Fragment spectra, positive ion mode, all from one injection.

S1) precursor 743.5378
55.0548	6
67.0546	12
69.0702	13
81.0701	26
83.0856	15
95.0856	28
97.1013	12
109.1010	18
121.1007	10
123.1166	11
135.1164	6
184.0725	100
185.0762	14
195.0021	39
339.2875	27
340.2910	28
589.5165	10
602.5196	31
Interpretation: Composition C41H77NO8P+; not identified further. Class: Glycerophospholipids. The selected precursor is its M+1 isotope peak. Elutes at 25.3 min.

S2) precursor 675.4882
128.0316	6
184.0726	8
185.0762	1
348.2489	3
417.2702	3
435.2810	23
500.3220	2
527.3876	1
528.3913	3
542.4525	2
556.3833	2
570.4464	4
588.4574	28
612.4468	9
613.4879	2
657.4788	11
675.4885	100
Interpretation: Precursor loses H2O to 657.4788. Tentatively CC(C)CCCCCCCC=CCCC(=O)OC(CCCCCCCCCCCC(C)C)CC(=O)NCC(=O)NC(CO)C(=O)O or a related isomer (C37H68N2O7, [M+Na]+). Class: Carboxylic acids and derivatives. Elutes at 25.2 min.
Chance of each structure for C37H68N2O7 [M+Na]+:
CC(C)CCCCCCCC=CCCC(=O)OC(CCCCCCCCCCCC(C)C)CC(=O)NCC(=O)NC(CO)C(=O)O: 0.26
CCCCCC=CCCCCCCCC(=O)OC(CCCCCCCC)CCCCCCCC(=O)NCC(=O)NC(CO)C(=O)O: 0.12
CCCCCC=CCCCCCCCC(=O)OC(CCCCCCC)CCCCCCCCC(=O)NCC(=O)NC(CO)C(=O)O (in silico): 0.04
something else: 0.58

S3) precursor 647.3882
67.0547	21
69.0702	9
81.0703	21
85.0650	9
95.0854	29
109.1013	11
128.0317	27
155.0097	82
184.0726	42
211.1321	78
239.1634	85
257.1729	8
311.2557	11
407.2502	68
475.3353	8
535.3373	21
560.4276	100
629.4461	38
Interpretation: By mass alone: 109.1013 C8H13+, 95.0854 C7H11+, 85.0650 C5H9O+, 81.0703 C6H9+, 69.0702 C5H9+, 67.0547 C5H7+. No formula scored well. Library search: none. Elutes at 25.0 min.

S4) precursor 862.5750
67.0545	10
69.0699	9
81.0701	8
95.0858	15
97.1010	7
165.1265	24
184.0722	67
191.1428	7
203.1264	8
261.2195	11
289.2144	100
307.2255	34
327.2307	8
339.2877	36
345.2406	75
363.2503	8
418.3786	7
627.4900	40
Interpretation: By mass alone: 97.1010 C7H13+, 95.0858 C7H11+, 81.0701 C6H9+, 69.0699 C5H9+, 67.0545 C5H7+. No formula scored well. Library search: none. Elutes at 25.1 min.

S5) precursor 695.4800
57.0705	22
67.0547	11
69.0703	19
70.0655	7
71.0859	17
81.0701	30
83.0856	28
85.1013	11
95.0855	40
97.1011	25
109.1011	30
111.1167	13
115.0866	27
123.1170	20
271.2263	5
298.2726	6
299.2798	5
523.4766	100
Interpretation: By mass alone: 115.0866 C5H11N2O+, 109.1011 C8H13+, 97.1011 C7H13+, 95.0855 C7H11+, 83.0856 C6H11+, 81.0701 C6H9+, 71.0859 C5H11+, 69.0703 C5H9+. No formula scored well. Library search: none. Elutes at 25.2 min.

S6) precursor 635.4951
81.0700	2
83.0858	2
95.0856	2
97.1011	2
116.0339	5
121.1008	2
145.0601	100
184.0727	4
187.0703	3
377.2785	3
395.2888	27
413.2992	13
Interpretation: Ion formula probably C37H67N2O6+. Elutes at 25.3 min.

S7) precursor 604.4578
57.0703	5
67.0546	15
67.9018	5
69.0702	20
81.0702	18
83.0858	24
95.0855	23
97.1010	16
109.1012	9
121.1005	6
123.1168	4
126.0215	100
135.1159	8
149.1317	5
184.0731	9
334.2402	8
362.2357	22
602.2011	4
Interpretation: Ion formula probably C33H66NO6S+. Elutes at 25.2 min.

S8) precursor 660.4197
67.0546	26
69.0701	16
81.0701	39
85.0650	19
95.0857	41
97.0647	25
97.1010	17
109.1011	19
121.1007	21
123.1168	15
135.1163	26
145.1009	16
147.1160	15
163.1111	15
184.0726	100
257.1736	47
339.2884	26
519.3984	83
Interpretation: Fragment formulas: 257.1736 C14H25O4+, 184.0726 C5H15NO4P+. Ion formula probably C34H63NO9P+. Elutes at 25.3 min.

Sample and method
Organism or sample type: Maribacter aestuarii
Mass spectrometer: Q Exactive Plus
Study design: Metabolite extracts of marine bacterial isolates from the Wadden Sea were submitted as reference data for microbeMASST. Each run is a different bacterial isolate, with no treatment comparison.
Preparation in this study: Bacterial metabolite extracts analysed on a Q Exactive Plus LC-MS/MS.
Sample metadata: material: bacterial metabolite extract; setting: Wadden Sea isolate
Study: microbeMASST submission MPI Bremen
Tags: Bacteria, Metabolite extract
